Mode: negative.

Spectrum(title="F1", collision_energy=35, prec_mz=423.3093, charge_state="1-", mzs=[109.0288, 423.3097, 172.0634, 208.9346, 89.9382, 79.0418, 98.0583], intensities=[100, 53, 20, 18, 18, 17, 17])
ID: Tentative composition C25H43O5-. A better scan would help confirm this. RT 4.0 min.

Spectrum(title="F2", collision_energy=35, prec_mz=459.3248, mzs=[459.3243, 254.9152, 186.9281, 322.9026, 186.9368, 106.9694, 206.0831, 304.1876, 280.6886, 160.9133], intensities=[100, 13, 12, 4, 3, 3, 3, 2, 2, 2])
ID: Tentative composition C32H43O2-. Another ion of the same compound would help confirm this. RT 4.1 min.

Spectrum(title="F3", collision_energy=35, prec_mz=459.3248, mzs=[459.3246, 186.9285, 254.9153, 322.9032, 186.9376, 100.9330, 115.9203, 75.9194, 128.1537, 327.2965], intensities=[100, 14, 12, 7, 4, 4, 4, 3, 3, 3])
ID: Tentative composition C32H43O2-. Another ion of the same compound would help confirm this. RT 4.4 min.

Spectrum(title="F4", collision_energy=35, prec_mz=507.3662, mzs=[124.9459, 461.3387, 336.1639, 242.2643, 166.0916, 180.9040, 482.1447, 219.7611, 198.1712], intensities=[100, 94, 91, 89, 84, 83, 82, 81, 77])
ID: The ion is C30H51O6-. A better scan would help confirm this. Much of the strong signal is not assigned to this ion. RT 4.5 min.

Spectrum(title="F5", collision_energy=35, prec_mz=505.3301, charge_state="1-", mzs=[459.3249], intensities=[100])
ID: Neutral losses: CH2O2 to 459.3249. The ion is C33H45O4-. A better scan would help confirm this. RT 4.7 min.

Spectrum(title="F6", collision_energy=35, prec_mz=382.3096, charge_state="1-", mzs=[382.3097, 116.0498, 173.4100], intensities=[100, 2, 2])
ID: Tentative composition C26H40NO-. A better scan would help confirm this. RT 4.7 min.

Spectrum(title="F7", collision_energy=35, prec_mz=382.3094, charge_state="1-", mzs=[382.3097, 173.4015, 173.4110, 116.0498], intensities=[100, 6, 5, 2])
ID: Tentative composition C26H40NO-. A better scan would help confirm this. RT 4.8 min.

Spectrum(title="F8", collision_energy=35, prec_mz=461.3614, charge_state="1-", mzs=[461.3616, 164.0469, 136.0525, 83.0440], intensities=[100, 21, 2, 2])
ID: Tentative composition C29H49O4-. A better scan would help confirm this. RT 4.9 min.

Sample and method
Organism: Homo sapiens
Mass spectrometer: Obitrap ID-X Tribrid
Time: 834 days post-mortem
Method: HILIC, negative ESI, metabolomics
Decomposition stage: Skeletonised
Material: tibial bone
Clinical group: deceased body donor
Dataset: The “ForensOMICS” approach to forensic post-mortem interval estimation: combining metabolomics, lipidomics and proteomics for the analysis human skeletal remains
